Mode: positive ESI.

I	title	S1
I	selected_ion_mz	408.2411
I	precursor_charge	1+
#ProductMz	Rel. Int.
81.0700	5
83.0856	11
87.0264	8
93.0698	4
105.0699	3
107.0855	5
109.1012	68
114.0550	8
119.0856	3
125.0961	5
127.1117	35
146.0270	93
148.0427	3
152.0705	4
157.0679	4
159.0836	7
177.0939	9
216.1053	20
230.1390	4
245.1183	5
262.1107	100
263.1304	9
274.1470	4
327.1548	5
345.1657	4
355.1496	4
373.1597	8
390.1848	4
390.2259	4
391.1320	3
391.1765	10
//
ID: Ion C19H38NO6S+, likely [M+H]+ of C19H37NO6S; structure open. Estimated probability 0.82. RT = 391 s.
Annotated peaks: 81.0700 = C6H9+; 83.0856 = C6H11+; 87.0264 = C4H7S+; 107.0855 = C8H11+; 109.1012 = C8H13+; 114.0550 = C5H8NO2+; 125.0961 = C8H13O+; 127.1117 = C8H15O+; 146.0270 = C5H8NO2S+; 152.0705 = C8H10NO2+; 159.0836 = C8H15OS+; 177.0939 = C8H17O2S+; 216.1053 = C10H18NO2S+; 262.1107 = C11H20NO4S+; 263.1304 = C12H23O4S+; 274.1470 = C13H24NO3S+

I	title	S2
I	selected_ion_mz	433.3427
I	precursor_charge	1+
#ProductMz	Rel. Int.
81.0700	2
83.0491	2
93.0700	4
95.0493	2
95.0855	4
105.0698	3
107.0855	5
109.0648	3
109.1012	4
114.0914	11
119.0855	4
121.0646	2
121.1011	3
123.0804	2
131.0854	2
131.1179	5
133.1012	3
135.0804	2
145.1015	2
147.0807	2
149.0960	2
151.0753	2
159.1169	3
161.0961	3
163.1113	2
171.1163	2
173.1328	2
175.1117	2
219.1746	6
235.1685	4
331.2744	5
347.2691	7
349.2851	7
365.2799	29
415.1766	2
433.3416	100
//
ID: Ion formula probably C26H45N2O3+. Estimated probability 0.82. RT = 387 s.
Annotated peaks: 81.0700 = C6H9+; 83.0491 = C5H7O+; 93.0700 = C7H9+; 95.0493 = C6H7O+; 95.0855 = C7H11+; 105.0698 = C8H9+; 107.0855 = C8H11+; 109.0648 = C7H9O+; 109.1012 = C8H13+; 114.0914 = C6H12NO+; 119.0855 = C9H11+; 121.0646 = C8H9O+; 121.1011 = C9H13+; 123.0804 = C8H11O+; 131.0854 = C10H11+; 131.1179 = C6H15N2O+; 133.1012 = C10H13+; 135.0804 = C9H11O+; 145.1015 = C11H13+; 147.0807 = C10H11O+; 149.0960 = C10H13O+; 151.0753 = C9H11O2+; 159.1169 = C12H15+; 161.0961 = C11H13O+; 163.1113 = C11H15O+; 171.1163 = C13H15+; 173.1328 = C13H17+; 175.1117 = C12H15O+; 219.1746 = C15H23O+; 235.1685 = C15H23O2+; 331.2744 = C21H35N2O+; 347.2691 = C21H35N2O2+; 349.2851 = C21H37N2O2+; 365.2799 = C21H37N2O3+; 433.3416 = C26H45N2O3+ (precursor)

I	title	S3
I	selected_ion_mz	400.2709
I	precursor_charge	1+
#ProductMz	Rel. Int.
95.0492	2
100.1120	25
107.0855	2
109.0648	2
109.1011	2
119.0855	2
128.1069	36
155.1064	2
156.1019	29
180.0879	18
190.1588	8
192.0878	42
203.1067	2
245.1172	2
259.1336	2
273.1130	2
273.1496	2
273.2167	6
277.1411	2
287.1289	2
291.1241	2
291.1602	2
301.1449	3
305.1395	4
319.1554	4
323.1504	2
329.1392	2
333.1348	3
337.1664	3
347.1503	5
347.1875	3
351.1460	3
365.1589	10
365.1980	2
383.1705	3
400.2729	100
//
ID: By mass alone: 156.1019 C8H14NO2+, 128.1069 C7H14NO+, 100.1120 C6H14N+. RT = 376 s

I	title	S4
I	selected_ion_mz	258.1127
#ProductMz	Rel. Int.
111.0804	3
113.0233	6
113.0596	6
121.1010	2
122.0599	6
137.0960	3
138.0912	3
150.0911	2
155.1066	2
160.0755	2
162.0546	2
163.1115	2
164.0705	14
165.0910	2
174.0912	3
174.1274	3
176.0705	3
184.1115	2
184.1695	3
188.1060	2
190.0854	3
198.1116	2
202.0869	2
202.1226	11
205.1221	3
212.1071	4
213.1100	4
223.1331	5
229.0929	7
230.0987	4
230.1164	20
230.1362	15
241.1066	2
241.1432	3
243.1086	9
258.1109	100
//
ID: Ion formula probably C15H16NO3+. Estimated probability 0.88. RT = 383 s.
Annotated peaks: 111.0804 = C7H11O+; 113.0233 = C5H5O3+; 113.0596 = C6H9O2+; 121.1010 = C9H13+; 122.0599 = C7H8NO+; 137.0960 = C9H13O+; 138.0912 = C8H12NO+; 150.0911 = C9H12NO+; 160.0755 = C10H10NO+; 162.0546 = C9H8NO2+; 164.0705 = C9H10NO2+; 165.0910 = C10H13O2+; 174.0912 = C11H12NO+; 174.1274 = C12H16N+; 176.0705 = C10H10NO2+; 184.1115 = C13H14N+; 188.1060 = C12H14NO+; 190.0854 = C11H12NO2+; 202.0869 = C12H12NO2+; 202.1226 = C13H16NO+; 212.1071 = C14H14NO+; 258.1109 = C15H16NO3+ (precursor)

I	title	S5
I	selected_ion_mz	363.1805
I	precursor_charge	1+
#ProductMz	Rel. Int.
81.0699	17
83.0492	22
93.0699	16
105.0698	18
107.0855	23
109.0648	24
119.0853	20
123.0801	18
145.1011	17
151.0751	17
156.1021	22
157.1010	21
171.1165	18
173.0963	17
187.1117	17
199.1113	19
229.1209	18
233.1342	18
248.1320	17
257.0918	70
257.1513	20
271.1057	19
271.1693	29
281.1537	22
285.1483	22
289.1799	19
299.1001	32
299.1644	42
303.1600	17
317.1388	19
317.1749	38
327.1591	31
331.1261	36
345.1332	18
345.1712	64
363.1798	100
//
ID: The ion is C20H27O6+. Estimated probability 0.99. RT = 377 s.
Annotated peaks: 81.0699 = C6H9+; 83.0492 = C5H7O+; 93.0699 = C7H9+; 105.0698 = C8H9+; 107.0855 = C8H11+; 109.0648 = C7H9O+; 119.0853 = C9H11+; 123.0801 = C8H11O+; 145.1011 = C11H13+; 151.0751 = C9H11O2+; 157.1010 = C12H13+; 171.1165 = C13H15+; 173.0963 = C12H13O+; 187.1117 = C13H15O+; 199.1113 = C14H15O+; 271.1693 = C18H23O2+; 281.1537 = C19H21O2+; 285.1483 = C18H21O3+; 289.1799 = C18H25O3+; 299.1644 = C19H23O3+; 317.1388 = C18H21O5+; 317.1749 = C19H25O4+; 327.1591 = C20H23O4+; 363.1798 = C20H27O6+ (precursor)

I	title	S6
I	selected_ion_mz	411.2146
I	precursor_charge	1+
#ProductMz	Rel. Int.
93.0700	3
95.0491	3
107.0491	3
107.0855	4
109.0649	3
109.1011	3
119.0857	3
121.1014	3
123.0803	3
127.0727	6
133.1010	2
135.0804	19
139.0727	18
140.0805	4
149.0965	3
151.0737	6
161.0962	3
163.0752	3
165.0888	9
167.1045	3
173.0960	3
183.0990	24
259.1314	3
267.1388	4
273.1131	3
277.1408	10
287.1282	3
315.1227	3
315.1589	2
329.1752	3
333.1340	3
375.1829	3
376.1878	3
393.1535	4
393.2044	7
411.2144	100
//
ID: Ion C21H27N6O3+, likely [M+H]+ of C21H26N6O3; structure open. Likely class: Benzene and substituted derivatives. Estimated probability 0.85. RT = 384 s.
Chance of each structure for C21H26N6O3 [M+H]+: CC(C)(c1ccc(O)cc1)c1ccc(OCC(O)CNc2nc(N)nc(N)n2)cc1 (in silico) (21%); not listed (79%)
Annotated peaks: 93.0700 = C7H9+; 95.0491 = C6H7O+; 107.0491 = C7H7O+; 107.0855 = C8H11+; 109.0649 = C7H9O+; 109.1011 = C8H13+; 119.0857 = C9H11+; 121.1014 = C9H13+; 123.0803 = C8H11O+; 133.1010 = C10H13+; 135.0804 = C9H11O+; 149.0965 = C10H13O+; 151.0737 = C7H9N3O+•; 161.0962 = C11H13O+; 163.0752 = C10H11O2+; 165.0888 = C6H9N6+; 167.1045 = C6H11N6+; 173.0960 = C12H13O+; 183.0990 = C6H11N6O+; 259.1314 = C14H17N3O2+•; 277.1408 = C12H17N6O2+; 287.1282 = C18H15N4+; 333.1340 = C19H17N4O2+; 393.2044 = C21H25N6O2+; 411.2144 = C21H27N6O3+ (precursor)

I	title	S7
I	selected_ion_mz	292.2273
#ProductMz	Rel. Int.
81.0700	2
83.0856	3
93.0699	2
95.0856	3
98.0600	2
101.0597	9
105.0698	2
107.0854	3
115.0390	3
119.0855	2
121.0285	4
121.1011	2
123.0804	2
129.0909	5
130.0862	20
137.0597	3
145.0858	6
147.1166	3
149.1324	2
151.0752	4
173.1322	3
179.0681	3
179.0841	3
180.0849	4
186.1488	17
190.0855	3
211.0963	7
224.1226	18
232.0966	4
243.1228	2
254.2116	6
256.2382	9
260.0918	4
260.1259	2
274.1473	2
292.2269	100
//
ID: By mass alone: 173.1322 C13H17+, 151.0752 C9H11O2+, 149.1324 C11H17+, 147.1166 C11H15+, 137.0597 C8H9O2+, 130.0862 C6H12NO2+, 129.0909 C7H13O2+, 123.0804 C8H11O+, 121.1011 C9H13+, 119.0855 C9H11+, 107.0854 C8H11+, 105.0698 C8H9+, 101.0597 C5H9O2+, 98.0600 C5H8NO+, 95.0856 C7H11+, 93.0699 C7H9+, 83.0856 C6H11+, 81.0700 C6H9+. RT = 384 s

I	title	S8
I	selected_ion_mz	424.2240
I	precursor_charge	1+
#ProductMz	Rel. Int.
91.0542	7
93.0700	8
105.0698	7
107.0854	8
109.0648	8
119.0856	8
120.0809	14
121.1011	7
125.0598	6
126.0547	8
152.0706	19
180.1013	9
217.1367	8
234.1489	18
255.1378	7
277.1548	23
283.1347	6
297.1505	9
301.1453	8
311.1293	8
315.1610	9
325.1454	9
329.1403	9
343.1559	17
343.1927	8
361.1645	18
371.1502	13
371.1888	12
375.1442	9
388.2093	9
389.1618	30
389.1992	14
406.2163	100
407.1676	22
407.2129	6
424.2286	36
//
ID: By mass alone: 152.0706 C8H10NO2+, 126.0547 C6H8NO2+, 125.0598 C7H9O2+, 121.1011 C9H13+, 120.0809 C8H10N+, 119.0856 C9H11+, 109.0648 C7H9O+, 107.0854 C8H11+, 105.0698 C8H9+, 93.0700 C7H9+, 91.0542 C7H7+. RT = 374 s

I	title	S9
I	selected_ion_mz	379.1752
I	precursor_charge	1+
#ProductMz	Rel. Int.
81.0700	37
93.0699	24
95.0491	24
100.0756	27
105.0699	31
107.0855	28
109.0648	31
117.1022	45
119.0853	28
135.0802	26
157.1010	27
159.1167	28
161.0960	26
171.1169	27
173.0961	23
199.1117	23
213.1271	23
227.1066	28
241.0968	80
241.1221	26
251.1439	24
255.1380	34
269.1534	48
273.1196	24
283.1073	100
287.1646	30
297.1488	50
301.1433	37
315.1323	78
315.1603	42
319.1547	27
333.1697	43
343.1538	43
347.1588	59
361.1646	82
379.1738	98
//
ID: Ion C20H27O7+, likely [M+H]+ of C20H26O7; structure open. Estimated probability 0.95. RT = 387 s.
Annotated peaks: 81.0700 = C6H9+; 93.0699 = C7H9+; 95.0491 = C6H7O+; 105.0699 = C8H9+; 107.0855 = C8H11+; 109.0648 = C7H9O+; 119.0853 = C9H11+; 135.0802 = C9H11O+; 157.1010 = C12H13+; 159.1167 = C12H15+; 161.0960 = C11H13O+; 171.1169 = C13H15+; 173.0961 = C12H13O+; 199.1117 = C14H15O+; 213.1271 = C15H17O+; 227.1066 = C15H15O2+; 241.1221 = C16H17O2+; 251.1439 = C18H19O+; 255.1380 = C17H19O2+; 269.1534 = C18H21O2+; 287.1646 = C18H23O3+; 297.1488 = C19H21O3+; 301.1433 = C18H21O4+; 319.1547 = C18H23O5+; 333.1697 = C19H25O5+; 343.1538 = C20H23O5+; 361.1646 = C20H25O6+; 379.1738 = C20H27O7+ (precursor)

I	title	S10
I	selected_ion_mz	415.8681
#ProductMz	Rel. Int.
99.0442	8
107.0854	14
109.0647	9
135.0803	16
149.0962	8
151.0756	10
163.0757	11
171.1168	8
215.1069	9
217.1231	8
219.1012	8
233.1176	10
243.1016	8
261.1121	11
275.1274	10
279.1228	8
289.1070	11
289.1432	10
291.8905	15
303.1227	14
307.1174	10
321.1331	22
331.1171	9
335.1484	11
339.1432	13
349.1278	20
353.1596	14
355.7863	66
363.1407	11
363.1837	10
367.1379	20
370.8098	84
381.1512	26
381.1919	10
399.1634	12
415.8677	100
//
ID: Mass differences fit C2H7N to 370.8098. By mass alone: 171.1168 C13H15+, 151.0756 C9H11O2+, 149.0962 C10H13O+, 135.0803 C9H11O+, 109.0647 C7H9O+, 107.0854 C8H11+, 99.0442 C5H7O2+. RT = 384 s

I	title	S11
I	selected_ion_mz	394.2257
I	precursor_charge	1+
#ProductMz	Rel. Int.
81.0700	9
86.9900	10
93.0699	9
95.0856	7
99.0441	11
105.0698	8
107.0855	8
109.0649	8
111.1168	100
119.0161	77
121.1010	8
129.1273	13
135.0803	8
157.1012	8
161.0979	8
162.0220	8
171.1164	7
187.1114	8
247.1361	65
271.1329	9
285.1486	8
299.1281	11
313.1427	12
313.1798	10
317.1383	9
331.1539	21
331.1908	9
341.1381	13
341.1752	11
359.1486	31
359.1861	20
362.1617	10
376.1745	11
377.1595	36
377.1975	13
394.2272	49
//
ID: Candidate ion formulas, none certain: C18H36NO6S+ (score 0.67, explains 41%). If right, neutral C18H35NO6S, [M+H]+. If C18H36NO6S+: fragment formulas: 247.1361 C12H23O3S+, 187.1114 C13H15O+, 171.1164 C13H15+, 162.0220 C5H8NO3S+, 157.1012 C12H13+, 135.0803 C9H11O+, 129.1273 C8H17O+, 121.1010 C9H13+, 119.0161 C4H7O2S+, 111.1168 C8H15+, 109.0649 C7H9O+, 107.0855 C8H11+, 105.0698 C8H9+, 99.0441 C5H7O2+, 95.0856 C7H11+, 93.0699 C7H9+, 86.9900 C3H3OS+, 81.0700 C6H9+. RT = 396 s

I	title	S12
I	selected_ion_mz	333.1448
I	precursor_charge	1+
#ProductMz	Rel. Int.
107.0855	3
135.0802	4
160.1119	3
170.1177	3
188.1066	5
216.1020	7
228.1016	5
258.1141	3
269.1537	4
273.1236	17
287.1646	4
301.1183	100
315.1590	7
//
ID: Ion C17H21N2O5+, likely [M+H]+ of C17H20N2O5; structure open. Estimated probability 0.84. RT = 386 s.
Annotated peaks: 188.1066 = C12H14NO+; 216.1020 = C13H14NO2+; 228.1016 = C14H14NO2+; 273.1236 = C15H17N2O3+; 301.1183 = C16H17N2O4+

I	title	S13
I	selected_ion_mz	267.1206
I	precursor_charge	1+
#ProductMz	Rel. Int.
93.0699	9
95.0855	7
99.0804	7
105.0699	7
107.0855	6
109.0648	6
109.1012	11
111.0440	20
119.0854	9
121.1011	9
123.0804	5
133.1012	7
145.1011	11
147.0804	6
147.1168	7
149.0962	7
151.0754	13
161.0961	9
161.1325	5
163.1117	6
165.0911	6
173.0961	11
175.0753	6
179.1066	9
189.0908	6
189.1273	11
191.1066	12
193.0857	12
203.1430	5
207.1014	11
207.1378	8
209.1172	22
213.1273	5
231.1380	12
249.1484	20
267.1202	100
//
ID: Ion C12H20NaO5+, likely [M+Na]+ of C12H20O5; structure open. Estimated probability 0.75. RT = 393 s.
Annotated peaks: 93.0699 = C7H9+; 95.0855 = C7H11+; 99.0804 = C6H11O+; 105.0699 = C8H9+; 107.0855 = C8H11+; 109.0648 = C7H9O+; 109.1012 = C8H13+; 111.0440 = C6H7O2+; 119.0854 = C9H11+; 121.1011 = C9H13+; 123.0804 = C8H11O+; 133.1012 = C10H13+; 145.1011 = C11H13+; 147.0804 = C10H11O+; 147.1168 = C11H15+; 149.0962 = C10H13O+; 151.0754 = C9H11O2+; 161.0961 = C11H13O+; 163.1117 = C11H15O+; 165.0911 = C10H13O2+; 173.0961 = C12H13O+; 175.0753 = C11H11O2+; 179.1066 = C11H15O2+; 189.0908 = C12H13O2+; 191.1066 = C12H15O2+; 193.0857 = C11H13O3+; 207.1014 = C12H15O3+; 209.1172 = C12H17O3+; 267.1202 = C12H20NaO5+ (precursor)

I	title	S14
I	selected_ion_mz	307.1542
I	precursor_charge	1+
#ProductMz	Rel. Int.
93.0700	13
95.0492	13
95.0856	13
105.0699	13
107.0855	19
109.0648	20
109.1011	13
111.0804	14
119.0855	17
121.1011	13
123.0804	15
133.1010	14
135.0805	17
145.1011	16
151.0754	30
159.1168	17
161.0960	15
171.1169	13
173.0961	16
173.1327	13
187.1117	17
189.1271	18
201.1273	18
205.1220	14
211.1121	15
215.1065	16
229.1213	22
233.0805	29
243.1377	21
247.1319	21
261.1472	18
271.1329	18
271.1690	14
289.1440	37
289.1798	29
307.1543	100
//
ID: Ion C17H23O5+, likely [M+H]+ of C17H22O5; structure open. Estimated probability 0.77. RT = 385 s.
Annotated peaks: 93.0700 = C7H9+; 95.0492 = C6H7O+; 95.0856 = C7H11+; 105.0699 = C8H9+; 107.0855 = C8H11+; 109.0648 = C7H9O+; 109.1011 = C8H13+; 111.0804 = C7H11O+; 119.0855 = C9H11+; 121.1011 = C9H13+; 123.0804 = C8H11O+; 133.1010 = C10H13+; 135.0805 = C9H11O+; 145.1011 = C11H13+; 151.0754 = C9H11O2+; 159.1168 = C12H15+; 161.0960 = C11H13O+; 171.1169 = C13H15+; 173.0961 = C12H13O+; 173.1327 = C13H17+; 187.1117 = C13H15O+; 189.1271 = C13H17O+; 201.1273 = C14H17O+; 205.1220 = C13H17O2+; 211.1121 = C15H15O+; 215.1065 = C14H15O2+; 229.1213 = C15H17O2+; 233.0805 = C13H13O4+; 243.1377 = C16H19O2+; 247.1319 = C15H19O3+; 271.1329 = C17H19O3+; 289.1440 = C17H21O4+; 307.1543 = C17H23O5+ (precursor)

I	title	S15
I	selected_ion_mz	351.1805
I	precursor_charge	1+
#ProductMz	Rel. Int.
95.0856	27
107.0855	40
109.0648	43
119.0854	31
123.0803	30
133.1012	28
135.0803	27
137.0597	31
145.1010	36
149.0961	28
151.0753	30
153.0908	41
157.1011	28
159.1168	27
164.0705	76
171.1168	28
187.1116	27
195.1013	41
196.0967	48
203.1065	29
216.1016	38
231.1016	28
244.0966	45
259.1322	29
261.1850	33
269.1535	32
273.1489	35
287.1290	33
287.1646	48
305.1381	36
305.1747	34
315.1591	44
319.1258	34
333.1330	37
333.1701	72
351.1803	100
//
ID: Ion C19H27O6+, likely [M+H]+ of C19H26O6; structure open. Estimated probability 0.83. RT = 376 s.
Annotated peaks: 95.0856 = C7H11+; 107.0855 = C8H11+; 109.0648 = C7H9O+; 119.0854 = C9H11+; 123.0803 = C8H11O+; 133.1012 = C10H13+; 135.0803 = C9H11O+; 137.0597 = C8H9O2+; 145.1010 = C11H13+; 149.0961 = C10H13O+; 151.0753 = C9H11O2+; 153.0908 = C9H13O2+; 157.1011 = C12H13+; 159.1168 = C12H15+; 171.1168 = C13H15+; 187.1116 = C13H15O+; 195.1013 = C11H15O3+; 203.1065 = C13H15O2+; 231.1016 = C14H15O3+; 259.1322 = C16H19O3+; 261.1850 = C17H25O2+; 269.1535 = C18H21O2+; 273.1489 = C17H21O3+; 287.1646 = C18H23O3+; 305.1381 = C17H21O5+; 305.1747 = C18H25O4+; 315.1591 = C19H23O4+; 333.1701 = C19H25O5+; 351.1803 = C19H27O6+ (precursor)

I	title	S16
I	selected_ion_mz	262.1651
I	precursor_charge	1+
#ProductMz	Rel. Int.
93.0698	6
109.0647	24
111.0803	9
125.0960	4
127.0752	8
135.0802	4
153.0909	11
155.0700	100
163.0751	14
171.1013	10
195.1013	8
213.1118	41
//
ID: Ion C12H24NO5+, likely [M+NH4]+ of C12H20O5; structure open. Some main peaks are unassigned, so the spectrum may be mixed. RT = 392 s

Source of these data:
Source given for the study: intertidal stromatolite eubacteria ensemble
MS platform: Q Exactive
Setting: marine water
Site: S9
Method: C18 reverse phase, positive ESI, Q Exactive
Material: pool water (dissolved organic matter)
Data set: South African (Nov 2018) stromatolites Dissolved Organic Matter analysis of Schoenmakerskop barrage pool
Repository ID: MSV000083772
